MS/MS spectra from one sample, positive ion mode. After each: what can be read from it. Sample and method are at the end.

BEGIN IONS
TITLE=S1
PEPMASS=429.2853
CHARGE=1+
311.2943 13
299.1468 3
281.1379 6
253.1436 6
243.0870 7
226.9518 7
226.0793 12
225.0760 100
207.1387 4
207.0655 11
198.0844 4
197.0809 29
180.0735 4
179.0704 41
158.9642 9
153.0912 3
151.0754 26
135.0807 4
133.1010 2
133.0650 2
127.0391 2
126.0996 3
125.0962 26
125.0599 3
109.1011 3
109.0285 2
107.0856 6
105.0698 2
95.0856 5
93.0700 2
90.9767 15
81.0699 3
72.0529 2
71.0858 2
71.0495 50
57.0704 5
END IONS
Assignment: Likely formula C23H40O7 ([M+H]+, ion C23H41O7+). It comes off at 4.9 min.
Assigned peaks: 311.2943 = C20H39O2+ loss of C3H2O5; 253.1436 = C14H21O4+ loss of C9H20O3; 243.0870 = C11H15O6+ loss of C12H26O; 225.0760 = C11H13O5+; 207.1387 = C13H19O2+; 207.0655 = C11H11O4+; 197.0809 = C10H13O4+; 179.0704 = C10H11O3+; 151.0754 = C9H11O2+; 135.0807 = C9H11O+; 125.0962 = C8H13O+; 107.0856 = C8H11+; 95.0856 = C7H11+; 71.0495 = C4H7O+; 57.0704 = C4H9+

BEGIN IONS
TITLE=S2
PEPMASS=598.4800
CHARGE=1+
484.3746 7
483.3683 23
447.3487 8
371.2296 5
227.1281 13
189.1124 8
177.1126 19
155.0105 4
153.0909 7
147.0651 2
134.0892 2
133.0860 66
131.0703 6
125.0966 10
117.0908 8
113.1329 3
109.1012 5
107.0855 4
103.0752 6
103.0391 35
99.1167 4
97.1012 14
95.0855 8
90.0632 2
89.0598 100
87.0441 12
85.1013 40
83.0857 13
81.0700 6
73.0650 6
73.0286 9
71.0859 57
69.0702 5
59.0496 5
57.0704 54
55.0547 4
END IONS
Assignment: Fragments with one fitting formula: 125.0966 C8H13O+, 109.1012 C8H13+, 103.0391 C4H7O3+, 97.1012 C7H13+, 95.0855 C7H11+, 89.0598 C4H9O2+, 87.0441 C4H7O2+, 85.1013 C6H13+, 83.0857 C6H11+, 81.0700 C6H9+, 73.0286 C3H5O2+, 71.0859 C5H11+, 59.0496 C3H7O+, 57.0704 C4H9+. Commonly read as 89.0598 (polyethylene glycol unit), though other structures fit. Formula: undetermined. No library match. It comes off at 4.8 min.

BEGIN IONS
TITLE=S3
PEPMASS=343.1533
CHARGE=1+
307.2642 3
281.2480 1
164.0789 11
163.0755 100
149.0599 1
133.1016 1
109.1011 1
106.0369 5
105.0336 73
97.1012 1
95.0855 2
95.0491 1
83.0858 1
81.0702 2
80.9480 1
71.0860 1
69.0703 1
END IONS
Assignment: [M+H]+ of C20H22O5; best candidate, uncertain: Di(propylene glycol) dibenzoate, CC(COCC(C)OC(=O)c1ccccc1)OC(=O)c1ccccc1. Likely class: Benzene and substituted derivatives. It comes off at 4.8 min.
Possible structures for C20H22O5 [M+H]+ (probability): Di(propylene glycol) dibenzoate, CC(COCC(C)OC(=O)c1ccccc1)OC(=O)c1ccccc1, p=0.61; 2-(2-benzoyloxypropoxy)propyl benzoate, CC(COC(=O)c1ccccc1)OCC(C)OC(=O)c1ccccc1, p=0.11; 3-(3-benzoyloxypropoxy)propyl benzoate, O=C(OCCCOCCCOC(=O)c1ccccc1)c1ccccc1, p=0.10; 2-(1-benzoyloxypropan-2-yloxy)propyl benzoate, CC(COC(=O)c1ccccc1)OC(C)COC(=O)c1ccccc1, p=0.09; something else, p=0.09
Assigned peaks: 163.0755 = C10H11O2+ loss of C10H12O3; 105.0336 = C7H5O+

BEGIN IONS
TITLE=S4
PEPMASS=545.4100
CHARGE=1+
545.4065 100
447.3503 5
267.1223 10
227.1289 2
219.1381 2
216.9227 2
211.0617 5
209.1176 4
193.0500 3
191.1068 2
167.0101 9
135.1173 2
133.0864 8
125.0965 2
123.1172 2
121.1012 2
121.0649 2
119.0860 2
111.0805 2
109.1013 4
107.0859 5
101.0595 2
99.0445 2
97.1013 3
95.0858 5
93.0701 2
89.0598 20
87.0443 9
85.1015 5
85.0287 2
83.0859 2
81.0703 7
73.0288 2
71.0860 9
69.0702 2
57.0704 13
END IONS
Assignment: Fragments with one fitting formula: 135.1173 C10H15+, 133.0864 C6H13O3+, 125.0965 C8H13O+, 123.1172 C9H15+, 121.1012 C9H13+, 119.0860 C9H11+, 109.1013 C8H13+, 107.0859 C8H11+, 99.0445 C5H7O2+, 97.1013 C7H13+, 95.0858 C7H11+, 93.0701 C7H9+, 89.0598 C4H9O2+, 87.0443 C4H7O2+, 85.1015 C6H13+, 85.0287 C4H5O2+, 83.0859 C6H11+, 81.0703 C6H9+, 73.0288 C3H5O2+, 71.0860 C5H11+, 69.0702 C5H9+, 57.0704 C4H9+. Commonly read as 133.0864 (polyethylene glycol unit), 89.0598 (polyethylene glycol unit), though other structures fit. Formula: undetermined. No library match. It comes off at 4.8 min.

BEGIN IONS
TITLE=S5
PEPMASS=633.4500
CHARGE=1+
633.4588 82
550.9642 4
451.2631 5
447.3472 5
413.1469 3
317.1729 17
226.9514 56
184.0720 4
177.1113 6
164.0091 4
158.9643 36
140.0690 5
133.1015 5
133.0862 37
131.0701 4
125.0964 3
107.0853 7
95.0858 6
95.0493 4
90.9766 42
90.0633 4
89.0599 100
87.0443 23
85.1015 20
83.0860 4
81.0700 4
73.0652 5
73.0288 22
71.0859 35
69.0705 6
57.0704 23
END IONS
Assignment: Likely formula C32H66O10 ([M+Na]+, ion C32H66NaO10+). This ion alone may not settle the call. It comes off at 4.8 min.
Assigned peaks: 633.4588 = C32H66NaO10+ precursor; 177.1113 = C8H17O4+; 133.1015 = C10H13+; 133.0862 = C6H13O3+; 107.0853 = C8H11+; 95.0858 = C7H11+; 89.0599 = C4H9O2+; 87.0443 = C4H7O2+; 85.1015 = C6H13+; 73.0652 = C4H9O+; 73.0288 = C3H5O2+; 71.0859 = C5H11+; 69.0705 = C5H9+; 57.0704 = C4H9+

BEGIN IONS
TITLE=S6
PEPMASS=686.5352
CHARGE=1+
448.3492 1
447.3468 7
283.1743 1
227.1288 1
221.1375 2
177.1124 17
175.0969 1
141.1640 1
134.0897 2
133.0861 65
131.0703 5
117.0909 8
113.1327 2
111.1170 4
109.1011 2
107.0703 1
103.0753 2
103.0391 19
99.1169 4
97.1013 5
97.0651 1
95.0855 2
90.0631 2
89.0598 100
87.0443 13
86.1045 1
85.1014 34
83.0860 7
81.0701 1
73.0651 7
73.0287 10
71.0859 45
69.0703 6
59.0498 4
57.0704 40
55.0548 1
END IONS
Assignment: Fragments with one fitting formula: 103.0391 C4H7O3+, 97.1013 C7H13+, 89.0598 C4H9O2+, 87.0443 C4H7O2+, 85.1014 C6H13+, 83.0860 C6H11+, 73.0651 C4H9O+, 73.0287 C3H5O2+, 71.0859 C5H11+, 69.0703 C5H9+, 57.0704 C4H9+. Commonly read as 89.0598 (polyethylene glycol unit), though other structures fit. Formula: undetermined. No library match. It comes off at 4.8 min.

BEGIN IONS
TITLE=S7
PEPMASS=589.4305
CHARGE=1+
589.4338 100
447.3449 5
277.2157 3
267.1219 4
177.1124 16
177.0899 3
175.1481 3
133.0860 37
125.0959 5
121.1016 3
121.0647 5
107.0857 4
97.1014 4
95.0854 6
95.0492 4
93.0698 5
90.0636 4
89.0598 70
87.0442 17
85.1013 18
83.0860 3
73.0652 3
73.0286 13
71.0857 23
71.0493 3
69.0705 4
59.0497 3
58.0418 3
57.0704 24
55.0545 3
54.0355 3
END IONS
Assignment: Fragments with one fitting formula: 107.0857 C8H11+, 97.1014 C7H13+, 95.0854 C7H11+, 93.0698 C7H9+, 89.0598 C4H9O2+, 87.0442 C4H7O2+, 85.1013 C6H13+, 73.0286 C3H5O2+, 71.0857 C5H11+, 69.0705 C5H9+, 57.0704 C4H9+. Commonly read as 89.0598 (polyethylene glycol unit), though other structures fit. Tentative formulas, best first: C32H61O9+ (score 0.47, explains 94%). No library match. It comes off at 4.8 min.

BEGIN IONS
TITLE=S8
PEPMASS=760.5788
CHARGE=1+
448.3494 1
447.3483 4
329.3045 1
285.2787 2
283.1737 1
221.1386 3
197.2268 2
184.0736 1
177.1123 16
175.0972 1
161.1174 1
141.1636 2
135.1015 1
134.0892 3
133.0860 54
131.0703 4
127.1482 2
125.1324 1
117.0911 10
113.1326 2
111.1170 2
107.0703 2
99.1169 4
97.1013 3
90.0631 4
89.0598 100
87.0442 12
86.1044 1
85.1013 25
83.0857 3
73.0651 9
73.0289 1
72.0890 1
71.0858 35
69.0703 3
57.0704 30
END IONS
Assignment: Tentatively CCCCCCCCCCCCCCOCCOCCOCCOCCOCCOCCOCCOCCOCCOCCOCCOCCO or a related isomer (C38H78O13, [M+NH4]+). Likely class: Organooxygen compounds. It comes off at 4.8 min.
Possible structures for C38H78O13 [M+NH4]+ (probability): CCCCCCCCCCCCCCOCCOCCOCCOCCOCCOCCOCCOCCOCCOCCOCCOCCO, p=0.53; something else, p=0.47
Assigned peaks: 177.1123 = C8H17O4+; 133.0860 = C6H13O3+; 117.0911 = C6H13O2+; 89.0598 = C4H9O2+; 87.0442 = C4H7O2+; 85.1013 = C6H13+; 73.0651 = C4H9O+; 71.0858 = C5H11+; 57.0704 = C4H9+

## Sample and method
Species: Homo sapiens
Mass spectrometer: Q Exactive
Run details: extract: ethanol-water (9:1); method: C18 reverse phase, positive ESI, Q Exactive; time: day 2; material: oral cavity swab
Tags: SEED, untargeted metabolomics, fecal
